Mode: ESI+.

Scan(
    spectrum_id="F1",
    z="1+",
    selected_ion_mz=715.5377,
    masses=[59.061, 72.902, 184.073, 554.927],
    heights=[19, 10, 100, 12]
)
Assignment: Tentative composition C39H76N2O7P+. tR 132 s. Collision energy 30.
Peak assignments: 59.061: C2H7N2+ | 184.073: C5H15NO4P+

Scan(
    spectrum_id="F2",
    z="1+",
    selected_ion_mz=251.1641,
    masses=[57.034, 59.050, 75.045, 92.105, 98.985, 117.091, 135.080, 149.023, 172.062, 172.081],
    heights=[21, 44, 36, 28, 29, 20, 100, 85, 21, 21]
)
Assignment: Ion formula C15H23O3+; adduct and structure open. This scan alone may not settle the call. The spectrum may be mixed. tR 133 s. Collision energy 30.
Ranked candidates for C15H22O3 [M+H]+: Gemfibrozil, Cc1ccc(C)c(OCCCC(C)(C)C(=O)O)c1: 0.13 | something else: 0.87
Peak assignments: 57.034: C3H5O+ | 59.050: C3H7O+ | 75.045: C3H7O2+ | 117.091: C6H13O2+ | 135.080: C9H11O+

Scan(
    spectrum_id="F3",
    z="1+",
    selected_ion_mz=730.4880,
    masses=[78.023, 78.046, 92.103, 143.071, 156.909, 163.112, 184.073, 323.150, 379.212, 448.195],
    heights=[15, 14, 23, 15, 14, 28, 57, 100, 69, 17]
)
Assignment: Candidate ion formulas, none certain: C42H68NO9+, score 0.56; C35H73NO12P+, score 0.18. The first would be C42H67NO9 as [M+H]+. Under C42H68NO9+: main product ions: 379.212 C21H31O6+, 323.150 C17H23O6+, 163.112 C11H15O+, 143.071 C7H11O3+. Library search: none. tR 133 s. Collision energy 30.

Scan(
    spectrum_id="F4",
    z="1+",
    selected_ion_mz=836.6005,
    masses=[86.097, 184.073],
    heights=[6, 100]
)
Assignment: Tentative composition C44H87NO11P+. This ion alone may not settle the call. tR 134 s. Collision energy 30.
Peak assignments: 86.097: C5H12N+ | 184.073: C5H15NO4P+

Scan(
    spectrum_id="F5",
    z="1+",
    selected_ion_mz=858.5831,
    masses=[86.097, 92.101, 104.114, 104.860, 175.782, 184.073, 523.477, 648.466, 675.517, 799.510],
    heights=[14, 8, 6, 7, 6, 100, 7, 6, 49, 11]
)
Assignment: Neutral losses: C3H9N to 799.510. No formula scored well. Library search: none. tR 134 s. Collision energy 30.

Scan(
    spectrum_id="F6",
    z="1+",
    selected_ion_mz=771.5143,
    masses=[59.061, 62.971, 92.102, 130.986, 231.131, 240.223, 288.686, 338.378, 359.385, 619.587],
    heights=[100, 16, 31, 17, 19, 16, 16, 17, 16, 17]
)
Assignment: Tentative composition C44H71N2O9+. This ion alone may not settle the call. Some main peaks are unassigned, so the spectrum may be mixed. tR 134 s. Collision energy 30.

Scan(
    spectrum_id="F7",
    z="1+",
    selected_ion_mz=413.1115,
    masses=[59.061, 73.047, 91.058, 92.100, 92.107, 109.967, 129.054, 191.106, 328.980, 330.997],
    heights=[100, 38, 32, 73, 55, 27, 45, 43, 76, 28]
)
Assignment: No formula scored well. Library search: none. tR 135 s. Collision energy 30.

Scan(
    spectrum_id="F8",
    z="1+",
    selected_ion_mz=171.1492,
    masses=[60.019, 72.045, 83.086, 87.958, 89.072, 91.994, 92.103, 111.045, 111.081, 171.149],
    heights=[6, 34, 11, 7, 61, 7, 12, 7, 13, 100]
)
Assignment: Tentatively 3-Cyclohexyl-1,1-dimethylurea, CN(C)C(=O)NC1CCCCC1 or a related isomer (C9H18N2O, [M+H]+). tR 136 s. Collision energy 30.
Ranked candidates for C9H18N2O [M+H]+: 3-Cyclohexyl-1,1-dimethylurea, CN(C)C(=O)NC1CCCCC1: 0.32 | something else: 0.68
Peak assignments: 72.045: C3H6NO+ (C6H13N lost) | 83.086: C6H11+ (C3H8N2O lost) | 89.072: C3H9N2O+ (C6H10 lost) | 111.081: C7H11O+ (C2H8N2 lost) | 171.149: precursor

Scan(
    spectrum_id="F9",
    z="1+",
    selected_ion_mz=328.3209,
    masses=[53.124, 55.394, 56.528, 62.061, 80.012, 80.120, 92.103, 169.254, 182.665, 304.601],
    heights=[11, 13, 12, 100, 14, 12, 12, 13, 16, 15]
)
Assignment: [M+H]+ of C20H41NO2; probably NAE 18:0, CCCCCCCCCCCCCCCCCC(=O)NCCO or a near isomer. tR 136 s. Collision energy 30.

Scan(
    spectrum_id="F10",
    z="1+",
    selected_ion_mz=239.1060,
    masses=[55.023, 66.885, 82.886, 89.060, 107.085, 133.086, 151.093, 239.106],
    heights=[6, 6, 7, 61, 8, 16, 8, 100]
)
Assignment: Candidate ion formulas, none certain: C8H19N2O4S+, score 0.19. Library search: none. The spectrum may be mixed. tR 136 s. Collision energy 30.

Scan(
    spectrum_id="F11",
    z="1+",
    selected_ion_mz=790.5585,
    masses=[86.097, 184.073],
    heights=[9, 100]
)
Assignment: A weak lead: PC 34:2;O2, C42H80NO10P, [M+H]+. tR 137 s. Collision energy 30.
Peak assignments: 86.097: C5H12N+ | 184.073: C5H15NO4P+

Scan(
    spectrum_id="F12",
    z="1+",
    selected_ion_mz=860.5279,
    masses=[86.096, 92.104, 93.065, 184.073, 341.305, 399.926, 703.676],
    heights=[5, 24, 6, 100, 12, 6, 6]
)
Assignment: Tentative composition C44H79NO13P+. tR 138 s. Collision energy 30.
Ranked candidates for C44H78NO13P [M+H]+: CCCCCCCCCCCCCCCCCC(=O)OCC(COP(=O)(O)OCC(N)C(=O)O)OC(=O)CCCC=CCC1C2CC(OO2)C1C=CC(O)CCCCC: 0.12 | something else: 0.88
Peak assignments: 86.096: C5H12N+ | 184.073: C5H15NO4P+ | 341.305: C21H41O3+

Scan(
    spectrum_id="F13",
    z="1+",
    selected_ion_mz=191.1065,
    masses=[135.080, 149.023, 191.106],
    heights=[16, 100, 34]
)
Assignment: Ion formula C12H15O2+; adduct and structure open. This ion alone may not settle the call. Some main peaks are unassigned, so the spectrum may be mixed. The spectrum may be mixed. tR 139 s. Collision energy 30.

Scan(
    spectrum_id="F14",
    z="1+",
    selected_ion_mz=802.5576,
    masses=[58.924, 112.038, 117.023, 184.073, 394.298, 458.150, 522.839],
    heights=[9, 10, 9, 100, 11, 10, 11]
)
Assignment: Tentative composition C43H81NO10P+. tR 139 s. Collision energy 30.
Peak assignments: 184.073: C5H15NO4P+

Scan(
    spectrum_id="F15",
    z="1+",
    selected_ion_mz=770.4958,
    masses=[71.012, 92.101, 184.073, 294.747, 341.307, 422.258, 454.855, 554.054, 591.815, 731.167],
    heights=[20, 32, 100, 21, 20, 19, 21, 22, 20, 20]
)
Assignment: A weak lead: PS 35:4, C41H72NO10P, [M+H]+. tR 140 s. Collision energy 30.
Peak assignments: 71.012: C3H3O2+ | 184.073: C5H15NO4P+ | 341.307: C21H41O3+ | 422.258: C24H39O4P+•

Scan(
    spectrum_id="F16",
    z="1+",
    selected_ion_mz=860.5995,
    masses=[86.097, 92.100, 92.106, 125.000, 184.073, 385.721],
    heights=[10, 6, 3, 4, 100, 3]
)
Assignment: Tentative composition C46H87NO11P+. This scan alone may not settle the call. tR 143 s. Collision energy 30.
Peak assignments: 86.097: C5H12N+ | 184.073: C5H15NO4P+

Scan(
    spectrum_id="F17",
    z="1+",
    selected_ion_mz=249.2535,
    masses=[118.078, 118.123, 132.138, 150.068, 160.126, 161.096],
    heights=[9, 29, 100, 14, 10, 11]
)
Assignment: No formula scored well. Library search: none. tR 144 s. Collision energy 30.

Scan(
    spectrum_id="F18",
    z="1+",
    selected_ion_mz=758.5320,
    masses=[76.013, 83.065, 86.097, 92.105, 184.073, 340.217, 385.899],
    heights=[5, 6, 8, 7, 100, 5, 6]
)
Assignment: Tentative composition C41H77NO9P+. tR 145 s. Collision energy 30.
Peak assignments: 86.097: C5H12N+ | 184.073: C5H15NO4P+

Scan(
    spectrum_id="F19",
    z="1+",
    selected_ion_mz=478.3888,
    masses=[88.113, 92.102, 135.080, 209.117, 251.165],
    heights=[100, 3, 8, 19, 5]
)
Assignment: Tentative composition C29H52NO4+. Likely class: Steroids and steroid derivatives. tR 146 s. Collision energy 30.
Peak assignments: 88.113: C5H14N+ | 135.080: C9H11O+ | 209.117: C12H17O3+ | 251.165: C15H23O3+

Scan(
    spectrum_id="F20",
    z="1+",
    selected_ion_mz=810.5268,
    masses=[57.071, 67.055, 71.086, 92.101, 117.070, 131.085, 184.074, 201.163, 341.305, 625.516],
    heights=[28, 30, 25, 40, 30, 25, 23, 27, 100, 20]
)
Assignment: A weak lead: PS 38:5, C44H76NO10P, [M+H]+. tR 146 s. Collision energy 30.
Peak assignments: 57.071: C4H9+ | 67.055: C5H7+ | 71.086: C5H11+ | 117.070: C9H9+ | 131.085: C10H11+ | 184.074: C5H15NO4P+ | 341.305: C21H41O3+

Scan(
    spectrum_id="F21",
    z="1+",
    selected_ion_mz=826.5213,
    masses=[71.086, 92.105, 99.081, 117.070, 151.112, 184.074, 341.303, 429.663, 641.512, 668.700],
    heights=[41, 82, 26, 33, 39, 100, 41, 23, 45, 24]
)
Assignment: Tentative composition C44H77NO11P+. tR 146 s. Collision energy 30.

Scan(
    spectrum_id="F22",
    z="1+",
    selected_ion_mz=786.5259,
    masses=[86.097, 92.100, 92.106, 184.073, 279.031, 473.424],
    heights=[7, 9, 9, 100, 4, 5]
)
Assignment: Likely formula C42H78NO11P ([M+H-H2O]+, ion C42H77NO10P+). This scan alone may not settle the call. tR 148 s. Collision energy 30.
Peak assignments: 86.097: C5H12N+ | 184.073: C5H15NO4P+

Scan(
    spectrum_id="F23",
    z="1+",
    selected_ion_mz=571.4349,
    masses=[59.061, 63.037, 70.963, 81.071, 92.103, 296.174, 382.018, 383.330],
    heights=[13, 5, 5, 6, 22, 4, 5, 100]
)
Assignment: No formula scored well. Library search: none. tR 148 s. Collision energy 30.

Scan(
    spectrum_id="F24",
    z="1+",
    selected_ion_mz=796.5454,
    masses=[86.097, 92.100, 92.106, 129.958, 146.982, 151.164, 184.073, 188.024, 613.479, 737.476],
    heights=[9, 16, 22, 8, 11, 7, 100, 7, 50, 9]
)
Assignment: Tentative composition C42H80NNaO9P+. Likely class: Glycerophospholipids. This ion alone may not settle the call. tR 149 s. Collision energy 30.
Peak assignments: 86.097: C5H12N+ | 146.982: C2H5NaO4P+ | 613.479: C37H66NaO5+ | 737.476: C39H71NaO9P+ (C3H9N lost)

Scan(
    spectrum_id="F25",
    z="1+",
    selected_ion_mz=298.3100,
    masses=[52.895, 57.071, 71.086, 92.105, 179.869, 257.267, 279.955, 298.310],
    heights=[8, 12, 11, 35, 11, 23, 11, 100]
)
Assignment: Ion formula C19H40NO+; adduct and structure open. This scan alone may not settle the call. tR 150 s. Collision energy 30.

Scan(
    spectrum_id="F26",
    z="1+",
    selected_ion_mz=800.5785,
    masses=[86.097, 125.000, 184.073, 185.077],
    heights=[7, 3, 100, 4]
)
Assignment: Tentative composition C44H83NO9P+. tR 150 s. Collision energy 30.
Peak assignments: 86.097: C5H12N+ | 184.073: C5H15NO4P+

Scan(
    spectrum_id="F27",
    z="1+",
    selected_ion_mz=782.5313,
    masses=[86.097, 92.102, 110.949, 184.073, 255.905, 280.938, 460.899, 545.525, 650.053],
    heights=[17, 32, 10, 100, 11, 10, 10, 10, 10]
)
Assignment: Tentative composition C43H77NO9P+. tR 151 s. Collision energy 30.
Peak assignments: 86.097: C5H12N+ | 184.073: C5H15NO4P+

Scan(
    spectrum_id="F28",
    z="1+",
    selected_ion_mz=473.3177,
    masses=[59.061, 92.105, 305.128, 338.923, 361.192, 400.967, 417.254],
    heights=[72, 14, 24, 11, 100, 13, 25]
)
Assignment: Candidate ion formulas, none certain: C31H41N2O2+, score 0.09. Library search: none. tR 154 s. Collision energy 30.

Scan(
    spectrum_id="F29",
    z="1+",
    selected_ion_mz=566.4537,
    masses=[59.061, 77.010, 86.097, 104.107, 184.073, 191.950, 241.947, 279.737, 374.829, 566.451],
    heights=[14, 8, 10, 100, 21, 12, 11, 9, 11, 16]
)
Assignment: No formula scored well. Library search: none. tR 155 s. Collision energy 30.

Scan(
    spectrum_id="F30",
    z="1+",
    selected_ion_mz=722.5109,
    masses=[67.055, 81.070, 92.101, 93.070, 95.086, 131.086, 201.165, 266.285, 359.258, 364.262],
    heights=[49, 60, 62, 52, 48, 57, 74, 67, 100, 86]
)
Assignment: Tentative composition C41H73NO7P+. tR 158 s. Collision energy 30.
Peak assignments: 67.055: C5H7+ | 81.070: C6H9+ | 93.070: C7H9+ | 95.086: C7H11+ | 131.086: C10H11+ | 201.165: C15H21+ | 266.285: C18H36N+ | 359.258: C23H35O3+ | 364.262: C18H39NO4P+

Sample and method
Species: Homo sapiens
Instrument: Thermo Q Exactive Orbitrap
Study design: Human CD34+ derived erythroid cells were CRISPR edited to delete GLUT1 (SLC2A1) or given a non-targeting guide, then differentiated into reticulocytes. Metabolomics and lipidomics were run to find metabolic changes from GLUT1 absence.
Extract: MeOH:MeCN:H2O (5:3:2)
Material: cultured CD34+-derived reticulocytes
Method: lipidomics, positive mode
Study: Complete absence of GLUT1 does not impair human terminal erythroid differentiation
Accession: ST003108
